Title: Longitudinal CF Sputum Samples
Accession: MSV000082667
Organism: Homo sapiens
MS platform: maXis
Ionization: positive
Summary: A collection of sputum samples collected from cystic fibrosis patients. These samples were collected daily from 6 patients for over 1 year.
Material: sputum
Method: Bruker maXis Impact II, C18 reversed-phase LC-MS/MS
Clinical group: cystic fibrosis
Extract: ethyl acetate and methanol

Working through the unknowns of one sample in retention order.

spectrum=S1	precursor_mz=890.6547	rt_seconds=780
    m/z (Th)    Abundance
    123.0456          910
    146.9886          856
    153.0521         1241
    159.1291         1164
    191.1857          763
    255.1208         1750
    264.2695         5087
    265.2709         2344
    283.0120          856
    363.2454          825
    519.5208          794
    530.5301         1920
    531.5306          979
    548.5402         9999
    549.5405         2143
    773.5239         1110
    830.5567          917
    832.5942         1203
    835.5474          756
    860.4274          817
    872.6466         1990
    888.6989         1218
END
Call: Likely the lipid Hex2Cer 36:1;O2 (C48H91NO13, [M+H]+).

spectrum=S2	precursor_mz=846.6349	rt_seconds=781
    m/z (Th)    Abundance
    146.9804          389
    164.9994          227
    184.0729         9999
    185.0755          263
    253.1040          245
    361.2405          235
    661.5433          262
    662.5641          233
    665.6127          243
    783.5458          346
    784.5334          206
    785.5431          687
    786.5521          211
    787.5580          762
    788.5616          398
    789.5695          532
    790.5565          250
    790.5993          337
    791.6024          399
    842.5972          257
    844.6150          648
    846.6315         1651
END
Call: A weak lead: PC O-42:7, C50H88NO7P, [M+H]+. This scan alone may not settle the call.

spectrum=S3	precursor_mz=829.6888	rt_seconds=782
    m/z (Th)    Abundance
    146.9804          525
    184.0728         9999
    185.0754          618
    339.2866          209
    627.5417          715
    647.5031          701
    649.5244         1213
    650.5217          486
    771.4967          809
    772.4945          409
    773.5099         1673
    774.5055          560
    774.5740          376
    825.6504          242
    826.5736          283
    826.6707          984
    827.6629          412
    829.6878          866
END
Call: A weak lead: PC O-40:2, C48H94NO7P, [M+H]+. The selected precursor is its M+1 isotope peak.

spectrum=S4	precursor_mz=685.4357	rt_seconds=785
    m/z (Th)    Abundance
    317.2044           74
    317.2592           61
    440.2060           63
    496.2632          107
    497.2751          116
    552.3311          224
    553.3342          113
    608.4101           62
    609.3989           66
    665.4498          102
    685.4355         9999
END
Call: Tentative composition C42H63NaO4P+. This ion alone may not settle the call.

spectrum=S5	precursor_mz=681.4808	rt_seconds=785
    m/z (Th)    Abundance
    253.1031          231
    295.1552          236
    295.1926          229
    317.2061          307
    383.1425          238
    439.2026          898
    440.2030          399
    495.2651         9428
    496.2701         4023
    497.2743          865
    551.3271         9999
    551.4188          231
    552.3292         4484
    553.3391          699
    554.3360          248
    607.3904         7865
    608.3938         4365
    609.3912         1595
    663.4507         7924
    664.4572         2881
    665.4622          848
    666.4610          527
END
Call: Likely Tris(2,4-di-tert-butylphenyl)phosphate, CC(C)(C)c1ccc(OP(=O)(Oc2ccc(C(C)(C)C)cc2C(C)(C)C)Oc2ccc(C(C)(C)C)cc2C(C)(C)C)c(C(C)(C)C)c1 (C42H63O4P, [M+NH4]+). The selected precursor is its M+1 isotope peak.

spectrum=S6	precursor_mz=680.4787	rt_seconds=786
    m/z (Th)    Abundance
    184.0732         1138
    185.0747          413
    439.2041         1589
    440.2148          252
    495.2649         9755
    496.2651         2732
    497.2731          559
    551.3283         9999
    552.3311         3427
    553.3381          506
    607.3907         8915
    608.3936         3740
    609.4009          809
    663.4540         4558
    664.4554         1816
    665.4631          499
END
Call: [M+NH4]+ of C42H63O4P; best candidate, uncertain: Tris(2,4-di-tert-butylphenyl)phosphate, CC(C)(C)c1ccc(OP(=O)(Oc2ccc(C(C)(C)C)cc2C(C)(C)C)Oc2ccc(C(C)(C)C)cc2C(C)(C)C)c(C(C)(C)C)c1.
Ranked candidates for C42H63O4P [M+NH4]+: Tris(2,4-di-tert-butylphenyl)phosphate, CC(C)(C)c1ccc(OP(=O)(Oc2ccc(C(C)(C)C)cc2C(C)(C)C)Oc2ccc(C(C)(C)C)cc2C(C)(C)C)c(C(C)(C)C)c1, p=0.63; something else, p=0.37
Peak assignments: 495.2649 = C30H40O4P+; 551.3283 = C34H48O4P+; 607.3907 = C38H56O4P+ (loss of C4H11N); 663.4540 = C42H64O4P+ (loss of NH3)

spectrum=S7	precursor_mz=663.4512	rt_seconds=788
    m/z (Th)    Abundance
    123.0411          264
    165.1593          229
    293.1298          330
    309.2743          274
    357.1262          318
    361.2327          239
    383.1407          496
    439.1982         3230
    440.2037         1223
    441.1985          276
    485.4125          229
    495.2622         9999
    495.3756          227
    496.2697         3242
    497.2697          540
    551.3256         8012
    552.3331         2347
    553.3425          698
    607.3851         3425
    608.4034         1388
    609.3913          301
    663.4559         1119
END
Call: Ion formula C42H64O4P+; adduct and structure open.

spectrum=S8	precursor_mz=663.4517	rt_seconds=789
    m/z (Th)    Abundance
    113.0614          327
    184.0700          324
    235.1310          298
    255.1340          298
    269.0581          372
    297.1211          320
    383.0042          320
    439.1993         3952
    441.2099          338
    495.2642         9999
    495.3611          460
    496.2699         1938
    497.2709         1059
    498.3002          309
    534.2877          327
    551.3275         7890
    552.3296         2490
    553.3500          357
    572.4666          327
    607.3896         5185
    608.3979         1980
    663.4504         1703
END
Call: [M+H]+ of C42H63O4P; best candidate, uncertain: Tris(2,4-di-tert-butylphenyl)phosphate, CC(C)(C)c1ccc(OP(=O)(Oc2ccc(C(C)(C)C)cc2C(C)(C)C)Oc2ccc(C(C)(C)C)cc2C(C)(C)C)c(C(C)(C)C)c1.
Ranked candidates for C42H63O4P [M+H]+: Tris(2,4-di-tert-butylphenyl)phosphate, CC(C)(C)c1ccc(OP(=O)(Oc2ccc(C(C)(C)C)cc2C(C)(C)C)Oc2ccc(C(C)(C)C)cc2C(C)(C)C)c(C(C)(C)C)c1, p=0.61; something else, p=0.39
Peak assignments: 495.2642 = C30H40O4P+; 495.3611 = C36H47O+; 551.3275 = C34H48O4P+; 607.3896 = C38H56O4P+ (loss of C4H8); 608.3979 = C38H57O4P+•; 663.4504 = C42H64O4P+ precursor

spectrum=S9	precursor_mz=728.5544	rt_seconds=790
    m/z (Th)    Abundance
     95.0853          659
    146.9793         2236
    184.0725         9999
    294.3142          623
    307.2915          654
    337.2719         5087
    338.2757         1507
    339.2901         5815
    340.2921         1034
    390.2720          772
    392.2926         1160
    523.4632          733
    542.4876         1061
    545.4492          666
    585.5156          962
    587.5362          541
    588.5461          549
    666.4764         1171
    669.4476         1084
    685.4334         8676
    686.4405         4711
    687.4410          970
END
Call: Tentative composition C41H79NO7P+.
Peak assignments: 95.0853 = C7H11+; 294.3142 = C20H40N+; 337.2719 = C21H37O3+; 339.2901 = C24H37N+•; 587.5362 = C39H71O3+; 588.5461 = C35H75NO3P+

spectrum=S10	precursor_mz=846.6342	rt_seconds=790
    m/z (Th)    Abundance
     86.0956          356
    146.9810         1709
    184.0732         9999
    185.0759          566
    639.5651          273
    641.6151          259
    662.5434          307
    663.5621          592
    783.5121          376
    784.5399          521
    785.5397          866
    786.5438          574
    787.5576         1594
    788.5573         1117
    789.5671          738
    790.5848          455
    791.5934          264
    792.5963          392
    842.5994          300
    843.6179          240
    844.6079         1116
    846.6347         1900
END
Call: A weak lead: PC O-42:7, C50H88NO7P, [M+H]+. This scan alone may not settle the call.
Peak assignments: 788.5573 = C46H79NO7P+ (loss of C4H10); 846.6347 = C50H89NO7P+ precursor

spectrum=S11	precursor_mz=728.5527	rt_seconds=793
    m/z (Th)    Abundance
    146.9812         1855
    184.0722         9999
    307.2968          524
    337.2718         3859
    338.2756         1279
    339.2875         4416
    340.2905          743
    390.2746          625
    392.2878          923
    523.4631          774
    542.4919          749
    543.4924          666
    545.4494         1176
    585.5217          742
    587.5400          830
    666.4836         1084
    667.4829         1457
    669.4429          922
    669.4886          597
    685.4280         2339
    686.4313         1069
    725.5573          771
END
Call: Tentative composition C41H79NO7P+.
Peak assignments: 337.2718 = C21H37O3+; 339.2875 = C21H39O3+; 390.2746 = C20H41NO4P+; 542.4919 = C36H64NO2+; 543.4924 = C40H63+; 585.5217 = C39H69O3+; 587.5400 = C39H71O3+; 666.4836 = C38H69NO6P+ (loss of C3H10O)

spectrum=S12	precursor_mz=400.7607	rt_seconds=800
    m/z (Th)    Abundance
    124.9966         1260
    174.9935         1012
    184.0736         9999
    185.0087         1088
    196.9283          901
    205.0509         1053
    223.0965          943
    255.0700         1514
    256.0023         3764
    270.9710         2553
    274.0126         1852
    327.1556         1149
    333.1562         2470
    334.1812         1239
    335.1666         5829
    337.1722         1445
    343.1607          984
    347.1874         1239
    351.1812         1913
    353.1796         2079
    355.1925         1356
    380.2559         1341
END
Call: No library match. No confident formula.
